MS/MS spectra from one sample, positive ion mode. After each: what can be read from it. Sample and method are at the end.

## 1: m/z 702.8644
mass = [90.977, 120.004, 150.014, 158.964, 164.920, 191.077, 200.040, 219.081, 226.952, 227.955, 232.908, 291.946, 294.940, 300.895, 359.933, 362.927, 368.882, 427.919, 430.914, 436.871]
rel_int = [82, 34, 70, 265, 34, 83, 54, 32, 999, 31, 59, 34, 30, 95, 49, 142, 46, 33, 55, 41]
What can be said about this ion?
Reads as salt cluster ion (C7H14O21P2Na9+). Estimated probability 0.82. Retention 0.5 min.

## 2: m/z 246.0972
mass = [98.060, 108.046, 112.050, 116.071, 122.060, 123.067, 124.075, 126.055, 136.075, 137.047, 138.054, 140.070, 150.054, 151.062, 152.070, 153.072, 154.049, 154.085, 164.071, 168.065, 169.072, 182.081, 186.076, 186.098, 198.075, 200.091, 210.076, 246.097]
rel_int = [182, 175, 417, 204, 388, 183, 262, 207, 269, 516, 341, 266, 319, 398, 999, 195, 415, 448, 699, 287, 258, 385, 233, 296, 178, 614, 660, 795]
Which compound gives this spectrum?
Tentatively Mycosporine glycine, COC1=C(NCC(=O)O)CC(O)(CO)CC1=O (C10H15NO6, [M+H]+). Class: Carboxylic acids and derivatives. Estimated probability 0.56. Retention 0.7 min.
Fragment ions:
  246.097 C10H16NO6+ (precursor)
  210.076 C10H12NO4+ (2 H2O lost)
  200.091 C9H14NO4+ (CH2O2 lost)
  186.076 C8H12NO4+ (C2H4O2 lost)
  182.081 C9H12NO3+ (CH2O2 + H2O lost)
  168.065 C8H10NO3+ (C2H6O3 lost)
  164.071 C9H10NO2+ (CH6O4 lost)
  154.049 C7H8NO3+ (C3H8O3 lost)
  152.070 C8H10NO2+ (C2H6O4 lost)
  151.062 C8H9NO2+•
  150.054 C8H8NO2+ (C2H8O4 lost)
  140.070 C7H10NO2+ (C3H6O4 lost)
  138.054 C7H8NO2+ (C3H8O4 lost)
  137.047 C7H7NO2+•
  136.075 C8H10NO+ (C2H6O5 lost)
  126.055 C6H8NO2+ (C4H8O4 lost)
  124.075 C7H10NO+ (C3H6O5 lost)
  122.060 C7H8NO+ (C3H8O5 lost)
  116.071 C5H10NO2+ (C5H6O4 lost)
  98.060 C5H8NO+ (C5H8O5 lost)
Candidates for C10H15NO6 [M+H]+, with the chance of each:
  Mycosporine glycine, COC1=C(NCC(=O)O)CC(O)(CO)CC1=O: 56%
  none of these: 44%

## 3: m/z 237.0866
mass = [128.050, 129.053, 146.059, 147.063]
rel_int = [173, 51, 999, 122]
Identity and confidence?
C11H13N2O4+; most likely C11H12N2O4 as [M+H]+. No structure assigned. Estimated probability 0.74. Retention 1.0 min.
Fragment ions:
  146.059 C9H8NO+ (C2H5NO3 lost)
  128.050 C9H6N+ (C2H7NO4 lost)
Candidates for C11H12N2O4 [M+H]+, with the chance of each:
  3-(3-hydroxy-2-oxo-2,3-dihydro-1H-indol-3-yl)-alanine, NC(CC1(O)C(=O)Nc2ccccc21)C(=O)O: 22%
  Formylkynurenine, NC(CC(=O)c1ccccc1NC=O)C(=O)O: 11%
  none of these: 67%

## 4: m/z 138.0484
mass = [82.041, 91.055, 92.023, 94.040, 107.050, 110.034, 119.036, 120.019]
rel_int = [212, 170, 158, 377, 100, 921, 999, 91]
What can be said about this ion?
Not annotated. Retention 1.2 min.

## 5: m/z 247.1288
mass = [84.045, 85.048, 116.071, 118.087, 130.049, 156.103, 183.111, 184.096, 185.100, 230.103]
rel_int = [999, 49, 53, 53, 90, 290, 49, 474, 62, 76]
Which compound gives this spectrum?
C10H19N2O5+; most likely C10H18N2O5 as [M+H]+. No structure assigned. Class: Carboxylic acids and derivatives. This scan alone may not settle the call. Estimated probability 0.90. Retention 1.4 min.
Fragment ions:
  230.103 C10H16NO5+ (NH3 lost)
  184.096 C9H14NO3+ (CH5NO2 lost)
  156.103 C8H14NO2+ (C2H5NO3 lost)
  130.049 C5H8NO3+ (C5H11NO2 lost)
  118.087 C5H12NO2+ (C5H7NO3 lost)
  116.071 C5H10NO2+ (C5H9NO3 lost)
  84.045 C4H6NO+ (C6H13NO4 lost)
Candidates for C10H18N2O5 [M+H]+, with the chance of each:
  gamma-glutamylvaline, CC(C)C(NC(=O)CCC(N)C(=O)O)C(=O)O: 21%
  none of these: 79%

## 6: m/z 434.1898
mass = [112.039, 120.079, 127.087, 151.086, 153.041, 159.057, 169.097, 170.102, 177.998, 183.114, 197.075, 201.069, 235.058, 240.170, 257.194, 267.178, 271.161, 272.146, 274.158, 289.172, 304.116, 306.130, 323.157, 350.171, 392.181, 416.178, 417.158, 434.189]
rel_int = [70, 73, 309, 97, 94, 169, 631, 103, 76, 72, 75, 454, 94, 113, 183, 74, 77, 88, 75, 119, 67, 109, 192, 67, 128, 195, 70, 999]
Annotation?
Ion formula probably C17H32N5O4S2+. Estimated probability 0.53. Retention 1.6 min.
Fragment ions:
  434.189 C17H32N5O4S2+ (precursor)
  416.178 C17H30N5O3S2+ (H2O lost)
  323.157 C12H27N4O2S2+ (C5H5NO2 lost)
  306.130 C12H24N3O2S2+ (C5H8N2O2 lost)
  274.158 C12H24N3O2S+ (C5H8N2O2S lost)
  240.170 C12H22N3O2+ (C5H10N2O2S2 lost)
  177.998 C5H8NO2S2+
  169.097 C8H13N2O2+
  151.086 C8H11N2O+
  127.087 C6H11N2O+
  112.039 C5H6NO2+

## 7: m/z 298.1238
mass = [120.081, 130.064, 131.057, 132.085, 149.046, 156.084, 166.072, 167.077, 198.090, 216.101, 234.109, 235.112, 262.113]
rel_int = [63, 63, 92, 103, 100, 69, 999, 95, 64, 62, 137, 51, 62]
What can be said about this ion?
Low-mass fragments fit 166.072 C6H8N5O+, 120.081 C8H10N+. Retention 2.0 min.

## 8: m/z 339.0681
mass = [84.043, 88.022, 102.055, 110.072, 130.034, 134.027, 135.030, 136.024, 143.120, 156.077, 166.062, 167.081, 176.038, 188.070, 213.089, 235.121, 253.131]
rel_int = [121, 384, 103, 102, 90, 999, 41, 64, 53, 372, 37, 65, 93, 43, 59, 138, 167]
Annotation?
Low-mass fragments fit 102.055 C4H8NO2+. Retention 3.0 min.

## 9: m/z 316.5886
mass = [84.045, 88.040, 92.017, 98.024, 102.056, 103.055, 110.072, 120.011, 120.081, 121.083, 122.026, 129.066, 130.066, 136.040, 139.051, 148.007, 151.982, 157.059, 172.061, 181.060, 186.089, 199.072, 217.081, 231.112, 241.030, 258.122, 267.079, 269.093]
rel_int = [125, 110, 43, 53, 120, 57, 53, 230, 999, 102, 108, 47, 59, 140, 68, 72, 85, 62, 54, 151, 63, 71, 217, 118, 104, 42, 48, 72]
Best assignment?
Low-mass fragments fit 110.072 C5H8N3+, 98.024 C4H4NO2+. Retention 3.1 min.

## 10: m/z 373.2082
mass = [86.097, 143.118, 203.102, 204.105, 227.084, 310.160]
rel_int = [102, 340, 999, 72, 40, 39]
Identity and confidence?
Ion formula probably C16H29N4O6+. This ion alone may not settle the call. Estimated probability 0.78. Retention 3.1 min.
Fragment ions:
  203.102 C8H15N2O4+ (C8H14N2O2 lost)
  143.118 C7H15N2O+
  86.097 C5H12N+

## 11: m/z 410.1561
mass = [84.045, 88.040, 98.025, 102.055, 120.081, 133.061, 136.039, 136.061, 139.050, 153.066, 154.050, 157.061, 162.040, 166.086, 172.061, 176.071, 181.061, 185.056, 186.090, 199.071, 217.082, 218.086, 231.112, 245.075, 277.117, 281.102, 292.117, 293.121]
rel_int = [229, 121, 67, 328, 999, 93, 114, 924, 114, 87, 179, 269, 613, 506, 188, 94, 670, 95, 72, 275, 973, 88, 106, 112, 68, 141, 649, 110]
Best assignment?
Tentatively Asp-Glu-Phe, NC(CC(=O)O)C(=O)NC(CCC(=O)O)C(=O)NC(Cc1ccccc1)C(=O)O or a related isomer (C18H23N3O8, [M+H]+). Estimated probability 0.63. Retention 3.3 min.
Fragment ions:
  292.117 C15H18NO5+ (C3H6N2O3 lost)
  281.102 C14H17O6+ (C4H7N3O2 lost)
  231.112 C13H15N2O2+ (C5H9NO6 lost)
  217.082 C8H13N2O5+ (C10H11NO3 lost)
  199.071 C8H11N2O4+
  186.090 C12H12NO+
  185.056 C7H9N2O4+
  181.061 C8H9N2O3+
  176.071 C10H10NO2+
  172.061 C7H10NO4+
  166.086 C9H12NO2+
  162.040 C5H8NO5+
  157.061 C6H9N2O3+
  154.050 C7H8NO3+
  153.066 C7H9N2O2+
  139.050 C6H7N2O2+
  136.061 C4H10NO4+
  136.039 C7H6NO2+
  133.061 C4H9N2O3+
  120.081 C8H10N+
  102.055 C4H8NO2+
  88.040 C3H6NO2+
  84.045 C4H6NO+
Candidates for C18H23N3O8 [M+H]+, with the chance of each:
  Asp-Glu-Phe, NC(CC(=O)O)C(=O)NC(CCC(=O)O)C(=O)NC(Cc1ccccc1)C(=O)O: 63%
  none of these: 37%

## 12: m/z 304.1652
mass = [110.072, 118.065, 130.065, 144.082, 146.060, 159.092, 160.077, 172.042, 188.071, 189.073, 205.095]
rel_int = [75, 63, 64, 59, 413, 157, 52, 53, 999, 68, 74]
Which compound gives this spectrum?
Tentatively Val-trp, CC(C)C(N)C(=O)NC(Cc1c[nH]c2ccccc12)C(=O)O or a related isomer (C16H21N3O3, [M+H]+). Class: Carboxylic acids and derivatives. Estimated probability 0.62. Retention 3.6 min.
Fragment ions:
  188.071 C11H10NO2+ (C5H12N2O lost)
  159.092 C10H11N2+ (C6H11NO3 lost)
  146.060 C9H8NO+ (C7H14N2O2 lost)
  130.065 C9H8N+ (C7H14N2O3 lost)
  118.065 C8H8N+ (C8H14N2O3 lost)
  110.072 C5H8N3+ (C11H14O3 lost)
Candidates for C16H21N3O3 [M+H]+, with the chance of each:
  Val-trp, CC(C)C(N)C(=O)NC(Cc1c[nH]c2ccccc12)C(=O)O: 62%
  2-(2-aminopentanoylamino)-3-(1H-indol-3-yl)propanoic acid, CCCC(N)C(=O)NC(Cc1c[nH]c2ccccc12)C(=O)O: 7%
  tryptophylvaline, CC(C)C(NC(=O)C(N)Cc1c[nH]c2ccccc12)C(=O)O: 4%
  none of these: 27%

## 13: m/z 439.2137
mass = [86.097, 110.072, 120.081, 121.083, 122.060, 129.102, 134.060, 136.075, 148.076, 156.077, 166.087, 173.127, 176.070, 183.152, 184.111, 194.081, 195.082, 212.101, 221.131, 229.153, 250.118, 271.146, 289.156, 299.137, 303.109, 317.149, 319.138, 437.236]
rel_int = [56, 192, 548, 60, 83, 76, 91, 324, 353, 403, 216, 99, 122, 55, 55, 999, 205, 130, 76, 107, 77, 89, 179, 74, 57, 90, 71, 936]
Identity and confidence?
Low-mass fragments fit 166.087 C9H12NO2+, 156.077 C6H10N3O2+, 122.060 C7H8NO+, 120.081 C8H10N+, 110.072 C5H8N3+, 86.097 C5H12N+. Retention 3.8 min.

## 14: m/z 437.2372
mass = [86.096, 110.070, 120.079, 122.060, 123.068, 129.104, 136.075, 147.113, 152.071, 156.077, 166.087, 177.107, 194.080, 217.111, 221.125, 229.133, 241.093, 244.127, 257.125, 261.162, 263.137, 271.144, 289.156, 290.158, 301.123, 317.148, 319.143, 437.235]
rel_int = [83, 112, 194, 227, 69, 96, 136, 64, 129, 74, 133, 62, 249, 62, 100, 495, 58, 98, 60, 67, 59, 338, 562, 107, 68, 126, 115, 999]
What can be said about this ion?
C19H34N4NaO6+; most likely C19H34N4O6 as [M+Na]+. No structure assigned. This ion alone may not settle the call. Estimated probability 0.84. Retention 3.8 min.
Fragment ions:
  437.235 C19H34N4NaO6+ (precursor)
  317.148 C15H22N2NaO4+ (C4H12N2O2 lost)
  271.144 C16H19N2O2+ (C3H15N2NaO4 lost)
  263.137 C12H20N2NaO3+ (C7H14N2O3 lost)
  257.125 C10H17N4O4+ (C9H17NaO2 lost)
  244.127 C8H19N3NaO4+ (C11H15NO2 lost)
  241.093 C9H13N4O4+ (C10H21NaO2 lost)
  229.133 C14H17N2O+
  194.080 C8H10N4O2+•
  166.087 C9H12NO2+
  156.077 C6H10N3O2+
  152.071 C8H10NO2+
  147.113 C6H15N2O2+
  136.075 C8H10NO+
  123.068 C7H9NO+•
  122.060 C7H8NO+
  120.079 C6H11NNa+
  86.096 C5H12N+

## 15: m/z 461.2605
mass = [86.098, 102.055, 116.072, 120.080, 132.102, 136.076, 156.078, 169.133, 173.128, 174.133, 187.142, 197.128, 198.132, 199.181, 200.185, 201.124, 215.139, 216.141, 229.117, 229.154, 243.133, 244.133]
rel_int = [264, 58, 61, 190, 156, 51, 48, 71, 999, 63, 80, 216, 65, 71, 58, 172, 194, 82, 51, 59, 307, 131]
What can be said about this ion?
Ion formula probably C20H37N4O8+. This ion alone may not settle the call. Estimated probability 0.55. Retention 3.9 min.
Fragment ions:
  244.133 C15H18NO2+
  243.133 C11H19N2O4+
  229.154 C11H21N2O3+
  215.139 C10H19N2O3+
  201.124 C9H17N2O3+
  199.181 C11H23N2O+
  197.128 C10H17N2O2+
  173.128 C8H17N2O2+
  169.133 C9H17N2O+
  136.076 C8H10NO+
  132.102 C6H14NO2+
  120.080 C8H10N+
  102.055 C4H8NO2+

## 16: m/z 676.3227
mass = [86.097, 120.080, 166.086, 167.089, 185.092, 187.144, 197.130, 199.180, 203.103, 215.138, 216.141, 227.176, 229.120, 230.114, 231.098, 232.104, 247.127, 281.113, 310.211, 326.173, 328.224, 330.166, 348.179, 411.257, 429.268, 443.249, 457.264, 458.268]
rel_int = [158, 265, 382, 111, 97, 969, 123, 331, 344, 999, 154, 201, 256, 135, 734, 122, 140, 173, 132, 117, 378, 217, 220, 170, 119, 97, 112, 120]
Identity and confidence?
Low-mass fragments fit 120.080 C8H10N+, 86.097 C5H12N+. Ranked ion formulas (unconfirmed): C35H47N3NaO9+, score 0.10. Retention 4.1 min.

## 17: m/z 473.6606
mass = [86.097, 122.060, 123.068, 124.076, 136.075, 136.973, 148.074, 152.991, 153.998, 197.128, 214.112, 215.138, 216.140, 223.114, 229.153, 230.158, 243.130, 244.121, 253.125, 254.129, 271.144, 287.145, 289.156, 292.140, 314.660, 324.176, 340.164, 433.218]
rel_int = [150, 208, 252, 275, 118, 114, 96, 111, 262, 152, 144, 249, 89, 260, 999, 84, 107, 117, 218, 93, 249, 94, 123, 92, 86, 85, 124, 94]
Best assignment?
Low-mass fragments fit 136.075 C8H10NO+, 124.076 C7H10NO+, 122.060 C7H8NO+, 86.097 C5H12N+. Retention 4.1 min.

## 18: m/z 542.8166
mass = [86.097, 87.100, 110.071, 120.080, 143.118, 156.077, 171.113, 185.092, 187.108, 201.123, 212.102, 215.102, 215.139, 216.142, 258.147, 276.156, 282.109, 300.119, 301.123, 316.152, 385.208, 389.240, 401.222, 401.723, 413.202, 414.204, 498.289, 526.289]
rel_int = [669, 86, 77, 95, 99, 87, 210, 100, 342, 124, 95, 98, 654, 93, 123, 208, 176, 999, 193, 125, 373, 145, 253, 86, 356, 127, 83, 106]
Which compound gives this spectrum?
Low-mass fragments fit 171.113 C8H15N2O2+, 156.077 C6H10N3O2+, 143.118 C7H15N2O+, 110.071 C5H8N3+, 86.097 C5H12N+. Retention 4.1 min.

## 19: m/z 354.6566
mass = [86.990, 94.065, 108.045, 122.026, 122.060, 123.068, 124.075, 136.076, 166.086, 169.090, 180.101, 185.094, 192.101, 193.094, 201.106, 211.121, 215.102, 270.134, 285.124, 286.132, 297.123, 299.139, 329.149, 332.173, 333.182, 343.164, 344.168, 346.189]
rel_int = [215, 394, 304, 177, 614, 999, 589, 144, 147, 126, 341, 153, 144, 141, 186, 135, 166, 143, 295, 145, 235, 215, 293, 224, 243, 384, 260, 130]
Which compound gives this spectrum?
Low-mass fragments fit 136.076 C8H10NO+, 122.060 C7H8NO+, 108.045 C6H6NO+, 94.065 C6H8N+. Retention 4.3 min.

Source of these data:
Species: Kyphosus vaigiensis
Acquired on: maXis
Preparation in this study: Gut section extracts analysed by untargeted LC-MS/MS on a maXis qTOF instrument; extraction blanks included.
Sample metadata: treatment: Gracilaria diet; setting: farmed; material: gut (foregut or midgut)
Data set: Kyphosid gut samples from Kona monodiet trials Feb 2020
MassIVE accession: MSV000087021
